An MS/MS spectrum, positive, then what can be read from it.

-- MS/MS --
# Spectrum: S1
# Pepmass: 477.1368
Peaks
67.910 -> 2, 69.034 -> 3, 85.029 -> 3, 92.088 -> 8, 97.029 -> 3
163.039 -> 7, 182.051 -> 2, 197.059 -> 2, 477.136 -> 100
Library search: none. Formula: undetermined. Fragments with one fitting formula: 85.029 C4H5O2+, 69.034 C4H5O+. CE 27.5.

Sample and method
Study organism: Crataegus pinnatifida
Mass spectrometer: Q Exactive
Dataset: Reference metabolome of Crataegus pinnatifida, several tissues, redundant spectra removed
